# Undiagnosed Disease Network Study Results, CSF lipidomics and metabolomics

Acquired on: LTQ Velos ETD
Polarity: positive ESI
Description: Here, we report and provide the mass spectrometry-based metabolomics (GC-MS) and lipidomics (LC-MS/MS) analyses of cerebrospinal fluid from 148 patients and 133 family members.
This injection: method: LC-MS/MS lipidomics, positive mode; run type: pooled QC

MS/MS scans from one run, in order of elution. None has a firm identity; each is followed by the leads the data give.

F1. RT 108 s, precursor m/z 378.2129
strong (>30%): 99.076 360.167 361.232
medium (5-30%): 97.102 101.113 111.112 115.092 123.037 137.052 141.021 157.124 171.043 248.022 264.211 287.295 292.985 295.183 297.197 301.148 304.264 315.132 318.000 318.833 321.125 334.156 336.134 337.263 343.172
Tentative composition C18H28N5O4+. A better scan would help confirm this. Some main peaks are unassigned, so the spectrum may be mixed.

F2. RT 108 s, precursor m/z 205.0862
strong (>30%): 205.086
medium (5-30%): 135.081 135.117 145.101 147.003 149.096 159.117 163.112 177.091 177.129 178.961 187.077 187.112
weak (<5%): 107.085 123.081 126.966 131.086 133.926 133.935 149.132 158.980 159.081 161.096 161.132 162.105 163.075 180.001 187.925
Tentative composition C12H13O3+. A better scan would help confirm this.

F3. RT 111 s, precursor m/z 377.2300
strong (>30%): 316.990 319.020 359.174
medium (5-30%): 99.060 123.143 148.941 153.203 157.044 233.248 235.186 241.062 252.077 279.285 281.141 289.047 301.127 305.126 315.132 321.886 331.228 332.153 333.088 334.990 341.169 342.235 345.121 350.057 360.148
Tentative composition C20H34NaO5+. A better scan would help confirm this. Some main peaks are unassigned, so the spectrum may be mixed.

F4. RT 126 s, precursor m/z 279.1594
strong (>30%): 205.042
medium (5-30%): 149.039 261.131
Ion formula C16H23O4+; adduct and structure open. A better scan would help confirm this. Some main peaks are unassigned, so the spectrum may be mixed.

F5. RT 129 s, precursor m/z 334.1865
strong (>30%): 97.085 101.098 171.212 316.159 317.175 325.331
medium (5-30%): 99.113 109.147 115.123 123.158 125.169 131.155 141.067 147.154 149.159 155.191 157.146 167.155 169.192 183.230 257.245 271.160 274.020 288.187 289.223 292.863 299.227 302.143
Ion formula C15H28NO7+; adduct and structure open. A better scan would help confirm this. Some main peaks are unassigned, so the spectrum may be mixed.

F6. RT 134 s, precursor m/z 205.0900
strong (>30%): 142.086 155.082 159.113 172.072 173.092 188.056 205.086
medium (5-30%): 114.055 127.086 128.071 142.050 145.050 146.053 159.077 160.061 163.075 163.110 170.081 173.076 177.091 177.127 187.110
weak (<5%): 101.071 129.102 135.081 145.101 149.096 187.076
By mass alone: 145.101 C11H13+, 142.086 C7H12NO2+, 129.102 C6H13N2O+, 128.071 C6H10NO2+.

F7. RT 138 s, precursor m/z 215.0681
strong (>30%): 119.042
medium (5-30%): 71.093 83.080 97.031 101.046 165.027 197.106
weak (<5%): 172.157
Tentative composition C11H12NaO3+. A better scan would help confirm this. Some main peaks are unassigned, so the spectrum may be mixed.

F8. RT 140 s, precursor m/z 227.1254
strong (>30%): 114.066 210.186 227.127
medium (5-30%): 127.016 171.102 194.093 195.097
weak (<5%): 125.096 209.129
Possibly a dimer of the ion at 114.066. By mass alone: 171.102 C9H15O3+, 114.066 C4H8N3O+.
